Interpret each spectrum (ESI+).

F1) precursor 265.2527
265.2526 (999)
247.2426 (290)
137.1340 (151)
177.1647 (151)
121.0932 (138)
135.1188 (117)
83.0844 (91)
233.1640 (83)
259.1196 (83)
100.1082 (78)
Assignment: Ion formula C18H33O+; adduct and structure open. Retention 6.3 min.

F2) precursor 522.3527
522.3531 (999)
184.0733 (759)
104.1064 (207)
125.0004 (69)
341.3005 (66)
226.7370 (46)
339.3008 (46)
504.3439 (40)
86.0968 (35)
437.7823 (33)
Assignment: Best ion formula, uncertain: C26H53NO7P+. Confidence 0.80. Retention 6.3 min.
Peak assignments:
- 522.3531 C26H53NO7P+ (precursor)
- 504.3439 C26H51NO6P+ (H2O lost)
- 184.0733 C5H15NO4P+
- 125.0004 C2H6O4P+
- 104.1064 C5H14NO+
- 86.0968 C5H12N+

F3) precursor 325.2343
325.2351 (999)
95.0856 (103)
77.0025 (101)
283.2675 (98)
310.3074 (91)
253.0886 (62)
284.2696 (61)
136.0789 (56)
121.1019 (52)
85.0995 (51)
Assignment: Ion formula C17H34NaO4+; adduct and structure open. This ion alone may not settle the call. Retention 6.4 min.

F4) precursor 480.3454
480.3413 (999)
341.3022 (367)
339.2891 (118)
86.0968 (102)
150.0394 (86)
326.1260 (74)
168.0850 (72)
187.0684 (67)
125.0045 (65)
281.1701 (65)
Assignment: Best ion formula, uncertain: C24H51NO6P+. Retention 6.4 min.

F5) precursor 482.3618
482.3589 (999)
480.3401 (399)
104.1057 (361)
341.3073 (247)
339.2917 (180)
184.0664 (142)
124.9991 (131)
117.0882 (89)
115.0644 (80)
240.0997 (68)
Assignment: Ion formula C24H53NO6P+; adduct and structure open. This scan alone may not settle the call. Retention 6.6 min.

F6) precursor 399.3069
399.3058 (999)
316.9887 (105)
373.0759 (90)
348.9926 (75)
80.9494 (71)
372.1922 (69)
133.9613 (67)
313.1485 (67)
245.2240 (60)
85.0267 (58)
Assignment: Best ion formula, uncertain: C21H44NaO5+. This ion alone may not settle the call. Retention 6.6 min.

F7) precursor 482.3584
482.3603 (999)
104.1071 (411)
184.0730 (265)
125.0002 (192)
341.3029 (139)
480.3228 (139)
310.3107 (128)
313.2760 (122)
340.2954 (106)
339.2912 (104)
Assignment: Probably LPC O-16:0, C24H52NO6P, as [M+H]+. This scan alone may not settle the call. Confidence 0.74. Retention 6.6 min.
Peak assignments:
- 482.3603 C24H53NO6P+ (precursor)
- 341.3029 C21H41O3+
- 339.2912 C21H39O3+
- 310.3107 C20H40NO+
- 184.0730 C5H15NO4P+
- 125.0002 C2H6O4P+
- 104.1071 C5H14NO+

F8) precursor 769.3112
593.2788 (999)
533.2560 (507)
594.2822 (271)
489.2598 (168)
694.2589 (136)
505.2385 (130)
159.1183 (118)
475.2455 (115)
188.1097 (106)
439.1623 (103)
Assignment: Losses from the precursor: C6H8O6 to 593.2788. Retention 6.6 min.

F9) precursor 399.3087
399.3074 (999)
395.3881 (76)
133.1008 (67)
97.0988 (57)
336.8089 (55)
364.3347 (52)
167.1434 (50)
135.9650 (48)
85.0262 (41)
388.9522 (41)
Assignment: Best ion formula, uncertain: C21H44NaO5+. This ion alone may not settle the call. Retention 6.6 min.

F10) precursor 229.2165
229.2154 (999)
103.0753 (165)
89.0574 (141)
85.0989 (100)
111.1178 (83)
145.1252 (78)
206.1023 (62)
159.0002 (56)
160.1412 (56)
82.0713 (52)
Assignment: Likely formula C14H28O2 ([M+H]+, ion C14H29O2+). Retention 6.8 min.

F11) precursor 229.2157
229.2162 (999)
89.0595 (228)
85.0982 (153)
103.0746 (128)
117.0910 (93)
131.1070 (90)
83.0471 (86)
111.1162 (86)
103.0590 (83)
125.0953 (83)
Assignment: Likely formula C14H28O2 ([M+H]+, ion C14H29O2+). Class: Fatty Acyls. Confidence 0.90. Retention 6.8 min.
Peak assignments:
- 229.2162 C14H29O2+ (precursor)
- 131.1070 C7H15O2+ (C7H14 lost)
- 125.0953 C8H13O+
- 117.0910 C6H13O2+
- 111.1162 C8H15+
- 103.0746 C5H11O2+
Possible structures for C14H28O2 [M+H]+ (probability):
- Ethyl dodecanoate, CCCCCCCCCCCC(=O)OCC (25%)
- Methyl tridecanoate, CCCCCCCCCCCCC(=O)OC (11%)
- Dodecyl acetate, CCCCCCCCCCCCOC(C)=O (8%)
- something else (56%)

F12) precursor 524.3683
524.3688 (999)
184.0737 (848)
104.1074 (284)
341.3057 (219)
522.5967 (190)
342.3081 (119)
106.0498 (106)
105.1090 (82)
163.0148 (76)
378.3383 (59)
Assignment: Best ion formula, uncertain: C26H55NO7P+. Confidence 0.56. Retention 7.0 min.
Peak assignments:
- 524.3688 C26H55NO7P+ (precursor)
- 378.3383 C24H44NO2+
- 341.3057 C21H41O3+
- 184.0737 C5H15NO4P+
- 163.0148 C5H8O4P+
- 106.0498 C3H8NO3+
- 104.1074 C5H14NO+

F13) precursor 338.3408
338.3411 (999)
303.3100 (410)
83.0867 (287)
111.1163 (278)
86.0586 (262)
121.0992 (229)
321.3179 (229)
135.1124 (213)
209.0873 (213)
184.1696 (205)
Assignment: Best ion formula, uncertain: C22H44NO+. Retention 7.0 min.

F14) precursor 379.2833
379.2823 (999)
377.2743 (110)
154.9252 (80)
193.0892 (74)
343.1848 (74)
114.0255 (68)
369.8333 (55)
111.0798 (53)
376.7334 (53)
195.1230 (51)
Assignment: Best ion formula, uncertain: C23H39O4+. This scan alone may not settle the call. Retention 7.1 min.

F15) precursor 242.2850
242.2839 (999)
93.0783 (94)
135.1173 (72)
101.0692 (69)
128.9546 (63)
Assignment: Ion formula C16H36N+; adduct and structure open. Retention 7.3 min.

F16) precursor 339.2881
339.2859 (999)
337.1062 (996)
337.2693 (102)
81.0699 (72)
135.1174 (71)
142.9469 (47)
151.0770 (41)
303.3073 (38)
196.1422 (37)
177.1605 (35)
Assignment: Small ions: 135.1174 C10H15+, 81.0699 C6H9+. Retention 7.4 min.

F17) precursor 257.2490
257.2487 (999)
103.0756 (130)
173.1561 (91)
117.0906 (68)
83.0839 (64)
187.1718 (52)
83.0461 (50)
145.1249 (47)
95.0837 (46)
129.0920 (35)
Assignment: Likely formula C16H32O2 ([M+H]+, ion C16H33O2+). Retention 7.4 min.

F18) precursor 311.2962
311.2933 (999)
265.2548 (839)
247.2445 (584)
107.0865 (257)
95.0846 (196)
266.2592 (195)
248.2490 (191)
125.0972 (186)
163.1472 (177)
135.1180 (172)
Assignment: A weak lead: FA 18:1 ethyl ester, C20H38O2, [M+H]+. Confidence 0.51. Retention 7.5 min.
Peak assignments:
- 311.2933 C20H39O2+ (precursor)
- 265.2548 C18H33O+ (C2H6O lost)
- 163.1472 C12H19+
- 135.1180 C10H15+
- 125.0972 C8H13O+
- 107.0865 C8H11+
- 95.0846 C7H11+

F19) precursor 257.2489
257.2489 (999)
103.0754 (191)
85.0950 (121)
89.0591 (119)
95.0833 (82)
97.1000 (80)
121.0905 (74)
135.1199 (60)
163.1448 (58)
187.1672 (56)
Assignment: Likely formula C16H32O2 ([M+H]+, ion C16H33O2+). Retention 7.5 min.

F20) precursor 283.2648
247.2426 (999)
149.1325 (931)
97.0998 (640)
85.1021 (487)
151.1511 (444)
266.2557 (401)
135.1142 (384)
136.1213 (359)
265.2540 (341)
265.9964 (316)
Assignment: Ion formula C18H35O2+; adduct and structure open. Much of the strong signal is not assigned to this ion. Retention 7.6 min.

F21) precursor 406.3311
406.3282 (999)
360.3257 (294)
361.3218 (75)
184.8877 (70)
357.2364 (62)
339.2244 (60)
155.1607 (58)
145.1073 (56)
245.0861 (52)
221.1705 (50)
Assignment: Best ion formula, uncertain: C25H44NO3+. Retention 7.6 min.

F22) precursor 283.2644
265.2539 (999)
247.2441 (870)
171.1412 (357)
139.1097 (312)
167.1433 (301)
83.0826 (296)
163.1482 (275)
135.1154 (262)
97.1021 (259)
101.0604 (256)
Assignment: Ion formula C18H35O2+; adduct and structure open. Retention 7.6 min.

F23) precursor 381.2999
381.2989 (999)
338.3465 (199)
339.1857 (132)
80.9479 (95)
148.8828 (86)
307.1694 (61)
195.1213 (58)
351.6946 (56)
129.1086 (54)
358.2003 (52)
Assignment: Best ion formula, uncertain: C23H41O4+. This scan alone may not settle the call. Retention 7.7 min.

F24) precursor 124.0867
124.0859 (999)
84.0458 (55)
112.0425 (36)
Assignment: Best ion formula, uncertain: C6H10N3+. This scan alone may not settle the call. Retention 7.7 min.

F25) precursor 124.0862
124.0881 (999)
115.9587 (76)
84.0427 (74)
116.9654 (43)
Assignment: Best ion formula, uncertain: C6H10N3+. This scan alone may not settle the call. Retention 7.7 min.

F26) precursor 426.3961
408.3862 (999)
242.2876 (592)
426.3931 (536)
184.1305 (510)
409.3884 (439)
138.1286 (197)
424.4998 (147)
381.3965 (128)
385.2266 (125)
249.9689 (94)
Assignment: Ion formula C26H52NO3+; adduct and structure open. This scan alone may not settle the call. Confidence 0.96. Retention 7.7 min.
Peak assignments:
- 426.3931 C26H52NO3+ (precursor)
- 408.3862 C26H50NO2+ (H2O lost)
- 138.1286 C9H16N+

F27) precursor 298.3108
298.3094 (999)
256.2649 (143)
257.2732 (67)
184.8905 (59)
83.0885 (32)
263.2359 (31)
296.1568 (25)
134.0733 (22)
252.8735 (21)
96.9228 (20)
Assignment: Likely formula C19H39NO ([M+H]+, ion C19H40NO+). Retention 7.8 min.

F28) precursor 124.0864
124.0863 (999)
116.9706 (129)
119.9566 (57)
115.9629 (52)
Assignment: Best ion formula, uncertain: C6H10N3+. Retention 7.8 min.

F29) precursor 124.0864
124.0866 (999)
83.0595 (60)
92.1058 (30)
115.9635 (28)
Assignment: Best ion formula, uncertain: C6H10N3+. Confidence 0.61. Retention 8.1 min.
Peak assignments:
- 124.0866 C6H10N3+ (precursor)
- 83.0595 C4H7N2+ (C2H3N lost)

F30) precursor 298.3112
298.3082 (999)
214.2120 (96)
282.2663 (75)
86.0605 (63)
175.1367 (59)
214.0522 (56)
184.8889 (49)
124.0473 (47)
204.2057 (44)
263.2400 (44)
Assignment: Best ion formula, uncertain: C19H40NO+. This scan alone may not settle the call. Retention 8.1 min.

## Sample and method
Organism: Homo sapiens
Instrument: impact
Sample metadata: clinical group: healthy; time: day 18; extract: ethanol-water (9:1); material: feces; method: C18 reverse phase, ESI positive, Maxis Impact HD
Data set: Malawi Legume Study
MassIVE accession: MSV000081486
